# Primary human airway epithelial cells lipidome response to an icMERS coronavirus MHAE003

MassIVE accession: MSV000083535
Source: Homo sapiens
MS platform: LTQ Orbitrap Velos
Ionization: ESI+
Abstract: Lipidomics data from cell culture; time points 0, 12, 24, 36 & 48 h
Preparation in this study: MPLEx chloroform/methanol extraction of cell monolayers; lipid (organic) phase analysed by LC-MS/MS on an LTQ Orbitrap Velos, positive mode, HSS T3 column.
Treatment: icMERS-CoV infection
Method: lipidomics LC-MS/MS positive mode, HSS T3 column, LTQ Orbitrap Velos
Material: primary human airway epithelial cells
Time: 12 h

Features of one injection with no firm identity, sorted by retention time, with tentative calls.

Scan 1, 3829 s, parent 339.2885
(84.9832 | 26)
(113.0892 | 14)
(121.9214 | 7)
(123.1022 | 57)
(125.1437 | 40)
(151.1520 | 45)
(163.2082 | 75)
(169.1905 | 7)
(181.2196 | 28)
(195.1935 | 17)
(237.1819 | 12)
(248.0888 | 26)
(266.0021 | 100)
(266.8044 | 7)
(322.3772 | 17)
Ion formula C21H39O3+; adduct and structure open. This scan alone may not settle the call. Much of the strong signal is not assigned to this ion.

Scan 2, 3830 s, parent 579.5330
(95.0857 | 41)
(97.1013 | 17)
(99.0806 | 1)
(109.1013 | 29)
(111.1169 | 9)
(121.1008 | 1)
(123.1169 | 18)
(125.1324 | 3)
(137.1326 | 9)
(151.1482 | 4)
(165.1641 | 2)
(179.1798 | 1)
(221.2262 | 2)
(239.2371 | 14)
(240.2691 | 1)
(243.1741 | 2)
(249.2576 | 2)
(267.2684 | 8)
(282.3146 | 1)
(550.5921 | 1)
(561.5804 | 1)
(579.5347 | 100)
Best ion formula, uncertain: C37H71O4+.
Peak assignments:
- 95.0857: C7H11+
- 97.1013: C7H13+
- 109.1013: C8H13+
- 111.1169: C8H15+
- 123.1169: C9H15+
- 125.1324: C9H17+
- 137.1326: C10H17+
- 151.1482: C11H19+
- 165.1641: C12H21+
- 221.2262: C16H29+
- 239.2371: C16H31O+
- 243.1741: C17H23O+
- 249.2576: C18H33+
- 267.2684: C18H35O+
- 579.5347: precursor

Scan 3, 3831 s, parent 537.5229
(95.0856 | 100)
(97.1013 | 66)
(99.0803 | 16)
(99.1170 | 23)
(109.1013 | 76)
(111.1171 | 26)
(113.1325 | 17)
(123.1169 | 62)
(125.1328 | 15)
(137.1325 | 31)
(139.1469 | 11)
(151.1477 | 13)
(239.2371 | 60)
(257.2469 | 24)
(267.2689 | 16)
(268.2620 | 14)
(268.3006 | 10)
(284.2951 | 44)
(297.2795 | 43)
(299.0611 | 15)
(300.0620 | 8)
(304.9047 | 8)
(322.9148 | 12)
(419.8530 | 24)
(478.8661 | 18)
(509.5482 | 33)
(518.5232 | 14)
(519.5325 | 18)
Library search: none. Tentative formulas, best first: C35H69O3+, score 0.52. If right, neutral C35H68O3, [M+H]+. Assuming C35H69O3+: main product ions: 297.2795 C19H37O2+, 267.2689 C18H35O+, 257.2469 C16H33O2+, 239.2371 C16H31O+, 151.1477 C11H19+, 137.1325 C10H17+, 125.1328 C9H17+, 123.1169 C9H15+, 113.1325 C8H17+, 111.1171 C8H15+, 109.1013 C8H13+, 99.1170 C7H15+, 99.0803 C6H11O+, 97.1013 C7H13+, 95.0856 C7H11+.

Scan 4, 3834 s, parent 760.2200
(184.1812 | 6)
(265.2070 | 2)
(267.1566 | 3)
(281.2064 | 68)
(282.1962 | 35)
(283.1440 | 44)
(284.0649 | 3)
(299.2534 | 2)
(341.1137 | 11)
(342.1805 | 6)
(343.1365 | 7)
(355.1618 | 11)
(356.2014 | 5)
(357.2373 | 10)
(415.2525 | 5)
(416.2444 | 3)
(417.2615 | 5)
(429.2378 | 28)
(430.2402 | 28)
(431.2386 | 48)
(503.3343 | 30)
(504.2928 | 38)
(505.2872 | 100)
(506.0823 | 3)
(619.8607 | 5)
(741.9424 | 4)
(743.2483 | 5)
Reads as siloxane background ion. This scan alone may not settle the call. (p = 0.93)

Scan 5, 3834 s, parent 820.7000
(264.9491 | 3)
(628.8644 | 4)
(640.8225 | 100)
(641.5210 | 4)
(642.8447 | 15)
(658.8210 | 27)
Ion formula C50H94NO7+; adduct and structure open. This scan alone may not settle the call. Much of the strong signal is not assigned to this ion.

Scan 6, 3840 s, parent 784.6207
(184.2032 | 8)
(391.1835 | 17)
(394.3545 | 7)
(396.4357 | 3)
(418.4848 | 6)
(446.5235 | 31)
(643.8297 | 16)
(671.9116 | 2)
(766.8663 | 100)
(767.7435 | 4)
Best ion formula, uncertain: C45H87NO7P+. Much of the strong signal is not assigned to this ion.

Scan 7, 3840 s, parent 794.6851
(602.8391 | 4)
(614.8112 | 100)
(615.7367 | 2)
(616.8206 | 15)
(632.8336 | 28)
Ion formula C48H92NO7+; adduct and structure open. This scan alone may not settle the call. Much of the strong signal is not assigned to this ion.

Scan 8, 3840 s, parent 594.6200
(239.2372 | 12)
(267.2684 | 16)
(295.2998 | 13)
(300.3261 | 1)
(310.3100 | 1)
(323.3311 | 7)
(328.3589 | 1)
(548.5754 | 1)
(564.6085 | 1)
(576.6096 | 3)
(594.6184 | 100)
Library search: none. Tentative formulas, best first: C39H80NO2+, score 0.86. If right, neutral C39H79NO2, [M+H]+. Assuming C39H80NO2+: main product ions: 576.6096 C39H78NO+, 564.6085 C38H78NO+, 323.3311 C22H43O+, 310.3100 C20H40NO+, 300.3261 C19H42NO+, 295.2998 C20H39O+, 267.2684 C18H35O+, 239.2372 C16H31O+. Losses from the precursor: H2O to 576.6096.
